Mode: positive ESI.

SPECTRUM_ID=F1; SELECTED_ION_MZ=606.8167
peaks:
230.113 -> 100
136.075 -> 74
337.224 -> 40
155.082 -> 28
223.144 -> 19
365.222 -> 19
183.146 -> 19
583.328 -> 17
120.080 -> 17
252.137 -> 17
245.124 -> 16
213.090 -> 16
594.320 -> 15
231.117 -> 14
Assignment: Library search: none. No formula scored well. Retention time: 204 s.

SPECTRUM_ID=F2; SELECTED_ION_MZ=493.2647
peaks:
194.118 -> 100 <C11H16NO2+>
279.135 -> 61 <C14H19N2O4+>
223.145 -> 53 <C12H19N2O2+>
348.192 -> 24
229.154 -> 21 <C11H21N2O3+>
377.197 -> 17
280.135 -> 15
376.188 -> 15 <C19H26N3O5+ (C5H11NO2 lost)>
349.210 -> 15
447.262 -> 14 <C23H35N4O5+ (CH2O2 lost)>
269.147 -> 12
215.141 -> 11
493.261 -> 11 <C24H37N4O7+ precursor>
251.136 -> 10
Assignment: Ion C24H37N4O7+, likely [M+H]+ of C24H36N4O7; structure open. Retention time: 185 s.

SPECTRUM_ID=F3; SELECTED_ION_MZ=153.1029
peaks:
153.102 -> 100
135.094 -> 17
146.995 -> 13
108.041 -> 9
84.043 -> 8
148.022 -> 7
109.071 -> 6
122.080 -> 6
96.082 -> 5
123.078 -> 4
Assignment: Best ion formula, uncertain: C8H13N2O+. This scan alone may not settle the call. Retention time: 205 s.

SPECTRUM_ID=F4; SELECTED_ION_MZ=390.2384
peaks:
277.154 -> 100 <C15H21N2O3+ (C6H11NO lost)>
188.143 -> 98 <C13H18N+>
390.239 -> 55 <C21H32N3O4+ precursor>
132.080 -> 51 <C9H10N+>
273.160 -> 37 <C16H21N2O2+ (C5H11NO2 lost)>
120.080 -> 23 <C8H10N+>
245.166 -> 21 <C15H21N2O+ (C6H11NO3 lost)>
189.146 -> 11
278.158 -> 9
105.069 -> 8 <C8H9+>
130.065 -> 7 <C9H8N+>
231.149 -> 7 <C14H19N2O+ (C7H13NO3 lost)>
133.085 -> 6
117.066 -> 6 <C4H9N2O2+>
Assignment: Best ion formula, uncertain: C21H32N3O4+. Retention time: 185 s.

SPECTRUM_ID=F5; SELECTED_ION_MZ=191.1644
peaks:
115.112 -> 100 <C7H15O+ (C3H8O2 lost)>
116.115 -> 15
77.057 -> 13
191.163 -> 11 <C10H23O3+ precursor>
117.090 -> 8 <C6H13O2+ (C4H10O lost)>
97.095 -> 6
115.085 -> 4
169.040 -> 4
130.063 -> 3
133.017 -> 3
84.079 -> 2
114.052 -> 2
Assignment: Ion C10H23O3+, likely [M+H]+ of C10H22O3; structure open. Likely class: Organooxygen compounds. This scan alone may not settle the call. Retention time: 186 s.

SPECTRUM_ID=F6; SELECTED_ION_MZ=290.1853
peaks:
290.188 -> 100 <C16H24N3O2+ precursor>
248.138 -> 73 <C13H18N3O2+ (C3H6 lost)>
148.086 -> 9 <C8H10N3+ (C8H14O2 lost)>
164.082 -> 8 <C8H10N3O+ (C8H14O lost)>
247.140 -> 8
249.141 -> 7
116.070 -> 7 <C5H10NO2+ (C11H14N2 lost)>
137.074 -> 7
110.072 -> 7 <C5H8N3+ (C11H16O2 lost)>
176.081 -> 6 <C9H10N3O+ (C7H14O lost)>
205.091 -> 6
223.155 -> 5
86.098 -> 4 <C5H12N+>
204.078 -> 4 <C10H10N3O2+ (C6H14 lost)>
Assignment: Best ion formula, uncertain: C16H24N3O2+. This scan alone may not settle the call. Retention time: 196 s.

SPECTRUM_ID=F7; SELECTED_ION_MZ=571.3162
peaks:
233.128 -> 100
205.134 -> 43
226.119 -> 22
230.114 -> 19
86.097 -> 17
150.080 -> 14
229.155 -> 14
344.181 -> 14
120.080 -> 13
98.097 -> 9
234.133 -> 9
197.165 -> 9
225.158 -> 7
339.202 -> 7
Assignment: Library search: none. No formula scored well. Fragments with one fitting formula: 98.097 C6H12N+, 86.097 C5H12N+. Retention time: 182 s.

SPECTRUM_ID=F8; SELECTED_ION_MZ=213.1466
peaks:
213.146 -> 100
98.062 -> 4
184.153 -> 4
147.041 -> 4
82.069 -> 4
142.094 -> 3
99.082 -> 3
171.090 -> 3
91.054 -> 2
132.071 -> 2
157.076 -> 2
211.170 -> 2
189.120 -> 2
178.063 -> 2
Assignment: Best ion formula, uncertain: C10H22NaO3+. This ion alone may not settle the call. Retention time: 184 s.

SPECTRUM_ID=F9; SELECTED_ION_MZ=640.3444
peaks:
287.150 -> 100
326.207 -> 64
192.076 -> 60 <C9H10N3O2+>
220.072 -> 54 <C10H10N3O3+>
211.144 -> 48 <C11H19N2O2+>
412.198 -> 47 <C21H26N5O4+>
315.146 -> 38
183.151 -> 33 <C10H19N2O+>
288.155 -> 21
116.071 -> 17 <C5H10NO2+>
174.067 -> 13
413.201 -> 12
229.155 -> 11 <C11H21N2O3+>
525.287 -> 10
Assignment: Ion C32H46N7O7+, likely [M+H]+ of C32H45N7O7; structure open. Likely class: Carboxylic acids and derivatives. Retention time: 197 s.

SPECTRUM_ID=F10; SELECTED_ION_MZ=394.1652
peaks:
394.165 -> 100 <C23H24NO5+ precursor>
304.130 -> 66
334.144 -> 66 <C21H20NO3+ (C2H4O2 lost)>
168.079 -> 55 <C12H10N+>
103.037 -> 44
292.135 -> 37 <C19H18NO2+ (C4H6O3 lost)>
316.135 -> 36 <C21H18NO2+ (C2H6O3 lost)>
330.152 -> 35
91.054 -> 26 <C7H7+>
185.081 -> 25 <C9H13O4+>
156.081 -> 24 <C11H10N+>
207.112 -> 24
346.147 -> 22
392.253 -> 21
Assignment: Best ion formula, uncertain: C23H24NO5+. Retention time: 192 s.

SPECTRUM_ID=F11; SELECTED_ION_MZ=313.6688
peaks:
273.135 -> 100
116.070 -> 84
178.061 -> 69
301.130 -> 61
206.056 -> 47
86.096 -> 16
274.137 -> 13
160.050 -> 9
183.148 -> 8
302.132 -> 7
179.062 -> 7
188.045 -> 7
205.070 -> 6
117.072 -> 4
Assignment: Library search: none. No formula scored well. Fragments with one fitting formula: 86.096 C5H12N+. Retention time: 188 s.

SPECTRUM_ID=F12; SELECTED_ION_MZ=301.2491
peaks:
301.248 -> 100 <C16H33N2O3+ precursor>
129.102 -> 70 <C6H13N2O+ (C10H20O2 lost)>
84.080 -> 58 <C5H10N+>
130.086 -> 31 <C6H12NO2+ (C10H21NO lost)>
147.113 -> 26 <C6H15N2O2+ (C10H18O lost)>
95.086 -> 10 <C7H11+>
284.228 -> 7
155.144 -> 7 <C10H19O+ (C6H14N2O2 lost)>
238.207 -> 6
283.235 -> 5 <C16H31N2O2+ (H2O lost)>
130.105 -> 5
156.082 -> 5
299.136 -> 5
103.052 -> 5
Assignment: [M+H]+ of C16H32N2O3; best candidate, uncertain: Lys-C10:0, CCCCCCCCCC(=O)NC(CCCCN)C(=O)O. Likely class: Carboxylic acids and derivatives. Retention time: 177 s.
Chance of each structure for C16H32N2O3 [M+H]+: Lys-C10:0, CCCCCCCCCC(=O)NC(CCCCN)C(=O)O 62% | none of these 38%

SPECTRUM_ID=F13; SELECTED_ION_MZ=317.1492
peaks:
188.068 -> 100
159.090 -> 60
271.146 -> 45 <C16H19N2O2+ (CH2O2 lost)>
205.095 -> 43 <C11H13N2O2+ (C6H8O2 lost)>
146.060 -> 35 <C9H8NO+ (C8H13NO3 lost)>
307.130 -> 22
273.114 -> 22 <C16H17O4+ (CH4N2 lost)>
298.132 -> 22
130.065 -> 21 <C9H8N+ (C8H13NO4 lost)>
315.166 -> 19
277.141 -> 17 <C16H21O4+ (CN2 lost)>
132.081 -> 17 <C9H10N+ (C8H11NO4 lost)>
115.051 -> 15 <C4H7N2O2+>
85.065 -> 13 <C5H9O+>
Assignment: Best ion formula, uncertain: C17H21N2O4+. Likely class: Carboxylic acids and derivatives. Retention time: 206 s.

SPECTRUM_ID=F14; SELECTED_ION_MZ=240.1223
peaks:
198.112 -> 100 <C10H16NO3+ (C2H2O lost)>
152.107 -> 15 <C9H14NO+ (C3H4O3 lost)>
199.118 -> 9
225.156 -> 8
110.057 -> 8
153.116 -> 7
194.096 -> 6
142.046 -> 6
195.152 -> 3
85.037 -> 3
155.096 -> 3
180.077 -> 3
200.122 -> 3
96.045 -> 3
Assignment: Ion C12H18NO4+, likely [M+H]+ of C12H17NO4; structure open. This scan alone may not settle the call. Retention time: 200 s.

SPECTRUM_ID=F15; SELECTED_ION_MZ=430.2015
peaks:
229.155 -> 100 <C11H21N2O3+>
174.058 -> 27 <C7H12NO2S+>
299.105 -> 14 <C13H19N2O4S+ (C6H13NO2 lost)>
202.054 -> 8 <C8H12NO3S+>
230.153 -> 6 <C15H20NO+>
327.169 -> 5 <C19H23N2O3+ (H9NO3S lost)>
271.115 -> 5
180.101 -> 4 <C10H14NO2+>
183.150 -> 3
382.199 -> 3
299.177 -> 3
228.103 -> 2
298.176 -> 2
86.096 -> 2
Assignment: Ion C19H32N3O6S+, likely [M+H]+ of C19H31N3O6S; structure open. Likely class: Carboxylic acids and derivatives. Retention time: 175 s.

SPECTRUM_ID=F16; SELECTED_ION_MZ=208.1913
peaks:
115.111 -> 100 <C7H15O+ (C3H11NO2 lost)>
191.166 -> 26 <C10H23O3+ (NH3 lost)>
173.157 -> 19
154.073 -> 17
161.107 -> 15
133.070 -> 13
148.984 -> 11
133.007 -> 10
178.041 -> 9
167.057 -> 9
182.094 -> 9
193.057 -> 9
115.008 -> 9
149.049 -> 9
Assignment: Ion C10H26NO3+, likely [M+NH4]+ of C10H22O3; structure open. Likely class: Organooxygen compounds. This scan alone may not settle the call. Retention time: 186 s.
Chance of each structure for C10H22O3 [M+NH4]+: 1-(1-butoxypropan-2-yloxy)propan-2-ol, CCCCOCC(C)OCC(C)O 12% | none of these 88%

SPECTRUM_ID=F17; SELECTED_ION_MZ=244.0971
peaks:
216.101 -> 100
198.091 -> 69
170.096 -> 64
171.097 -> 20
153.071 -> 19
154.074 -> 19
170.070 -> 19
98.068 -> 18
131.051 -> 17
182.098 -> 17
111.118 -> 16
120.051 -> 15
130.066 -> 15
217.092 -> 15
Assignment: Ion C14H14NO3+, likely [M+H]+ of C14H13NO3; structure open. Retention time: 188 s.

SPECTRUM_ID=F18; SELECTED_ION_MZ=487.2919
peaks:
215.140 -> 100 <C10H19N2O3+>
188.143 -> 66 <C13H18N+>
132.080 -> 47 <C9H10N+>
273.160 -> 46 <C16H21N2O2+>
374.208 -> 42
487.294 -> 40 <C26H39N4O5+ precursor>
245.165 -> 20 <C15H21N2O+>
229.134 -> 14 <C14H17N2O+>
189.147 -> 12
216.142 -> 11
274.164 -> 10
105.070 -> 9 <C8H9+>
120.080 -> 9 <C8H10N+>
375.212 -> 8
Assignment: Ion C26H39N4O5+, likely [M+H]+ of C26H38N4O5; structure open. Retention time: 176 s.

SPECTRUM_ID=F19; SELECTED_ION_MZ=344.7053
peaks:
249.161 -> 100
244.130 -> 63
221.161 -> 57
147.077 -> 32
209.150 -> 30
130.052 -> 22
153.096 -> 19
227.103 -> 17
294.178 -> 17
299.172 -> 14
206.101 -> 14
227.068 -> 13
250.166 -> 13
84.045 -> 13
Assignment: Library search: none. No formula scored well. Fragments with one fitting formula: 84.045 C4H6NO+. Retention time: 193 s.

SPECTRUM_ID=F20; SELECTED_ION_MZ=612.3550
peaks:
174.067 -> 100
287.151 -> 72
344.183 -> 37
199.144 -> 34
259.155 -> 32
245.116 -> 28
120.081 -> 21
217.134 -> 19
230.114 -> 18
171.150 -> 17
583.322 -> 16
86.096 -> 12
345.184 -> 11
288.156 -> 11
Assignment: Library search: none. No formula scored well. Fragments with one fitting formula: 120.081 C8H10N+, 86.096 C5H12N+. Retention time: 173 s.

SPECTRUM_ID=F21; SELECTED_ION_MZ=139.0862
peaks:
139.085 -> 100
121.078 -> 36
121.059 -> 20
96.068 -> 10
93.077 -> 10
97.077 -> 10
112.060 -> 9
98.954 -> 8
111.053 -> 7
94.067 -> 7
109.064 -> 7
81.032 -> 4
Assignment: Best ion formula, uncertain: C7H11N2O+. Retention time: 199 s.

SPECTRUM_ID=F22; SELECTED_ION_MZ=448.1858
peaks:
188.071 -> 100 <C11H10NO2+>
448.185 -> 48 <C25H26N3O5+ precursor>
146.060 -> 42 <C9H8NO+>
130.066 -> 25 <C9H8N+>
144.081 -> 22 <C10H10N+>
156.082 -> 20 <C11H10N+>
168.081 -> 19 <C12H10N+>
317.115 -> 19
319.139 -> 18
118.058 -> 17
420.194 -> 17 <C24H26N3O4+ (CO lost)>
170.085 -> 16
273.139 -> 15 <C19H17N2+ (C6H9NO5 lost)>
216.107 -> 14
Assignment: Best ion formula, uncertain: C25H26N3O5+. This scan alone may not settle the call. Retention time: 208 s.

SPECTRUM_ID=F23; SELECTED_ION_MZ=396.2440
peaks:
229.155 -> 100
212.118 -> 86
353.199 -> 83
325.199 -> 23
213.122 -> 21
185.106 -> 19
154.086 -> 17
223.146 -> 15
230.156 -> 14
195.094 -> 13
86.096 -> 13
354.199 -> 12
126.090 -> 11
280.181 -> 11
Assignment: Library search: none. No formula scored well. Precursor loses C3H6 to 354.199. Fragments with one fitting formula: 86.096 C5H12N+. Retention time: 182 s.

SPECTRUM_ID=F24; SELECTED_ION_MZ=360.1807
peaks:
270.149 -> 100 <C17H20NO2+ (C3H6O3 lost)>
360.181 -> 93 <C20H26NO5+ precursor>
300.159 -> 84 <C18H22NO3+ (C2H4O2 lost)>
282.147 -> 55 <C18H20NO2+ (C2H6O3 lost)>
103.038 -> 45 <C4H7O3+>
156.081 -> 29 <C11H10N+>
314.174 -> 27 <C19H24NO3+ (CH2O2 lost)>
244.127 -> 27
182.099 -> 25
258.150 -> 22 <C16H20NO2+ (C4H6O3 lost)>
296.164 -> 21 <C19H22NO2+ (CH2O2 + H2O lost)>
301.162 -> 20
254.154 -> 18 <C17H20NO+ (C3H6O4 lost)>
324.159 -> 17 <C20H22NO3+ (2 H2O lost)>
Assignment: Ion C20H26NO5+, likely [M+H]+ of C20H25NO5; structure open. Retention time: 192 s.

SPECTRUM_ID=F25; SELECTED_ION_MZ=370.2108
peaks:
273.135 -> 100
229.155 -> 82 <C11H21N2O3+ (C10H7N lost)>
301.132 -> 61
206.057 -> 41 <C9H8N3O3+ (C12H20 lost)>
178.060 -> 39 <C8H8N3O2+ (C13H20O lost)>
183.151 -> 25
274.138 -> 20
86.095 -> 19 <C5H12N+>
230.157 -> 16
302.127 -> 15
160.051 -> 10 <C8H6N3O+>
179.063 -> 10
132.102 -> 6 <C6H14NO2+>
188.048 -> 6
Assignment: Best ion formula, uncertain: C21H28N3O3+. This ion alone may not settle the call. Retention time: 205 s.

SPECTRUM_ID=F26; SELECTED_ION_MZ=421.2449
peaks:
207.113 -> 100 <C11H15N2O2+>
151.123 -> 65 <C9H15N2+>
215.140 -> 64 <C10H19N2O3+>
179.118 -> 15 <C10H15N2O+>
208.116 -> 12
216.142 -> 7
152.127 -> 6
169.137 -> 3
Assignment: Ion C21H33N4O5+, likely [M+H]+ of C21H32N4O5; structure open. Likely class: Carboxylic acids and derivatives. Retention time: 175 s.

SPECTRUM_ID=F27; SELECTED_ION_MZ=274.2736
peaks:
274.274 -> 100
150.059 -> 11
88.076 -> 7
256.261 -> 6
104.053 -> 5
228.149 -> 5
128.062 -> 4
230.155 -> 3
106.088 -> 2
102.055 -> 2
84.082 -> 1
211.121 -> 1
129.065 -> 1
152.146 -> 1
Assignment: Best ion formula, uncertain: C16H36NO2+. Retention time: 209 s.

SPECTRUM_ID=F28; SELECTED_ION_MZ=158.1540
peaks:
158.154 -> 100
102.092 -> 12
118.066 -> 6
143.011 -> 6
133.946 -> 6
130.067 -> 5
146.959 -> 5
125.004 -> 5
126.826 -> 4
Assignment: Ion C9H20NO+, likely [M+H]+ of C9H19NO; structure open. Retention time: 203 s.

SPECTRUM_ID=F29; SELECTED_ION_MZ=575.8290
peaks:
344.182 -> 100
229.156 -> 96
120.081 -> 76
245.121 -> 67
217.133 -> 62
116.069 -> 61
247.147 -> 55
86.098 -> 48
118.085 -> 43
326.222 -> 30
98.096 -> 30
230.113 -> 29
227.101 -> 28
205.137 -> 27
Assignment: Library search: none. No formula scored well. Fragments with one fitting formula: 120.081 C8H10N+, 118.085 C5H12NO2+, 116.069 C5H10NO2+, 98.096 C6H12N+, 86.098 C5H12N+. Retention time: 184 s.

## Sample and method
Study organism: Escherichia coli
MS platform: maXis 4G
Material: culture supernatant
Medium: tryptic soy broth
Extract: solid-phase extraction, methanol eluate
Title: AMG Bloom Attack
Keywords: bacteria, cultures, bloom
MassIVE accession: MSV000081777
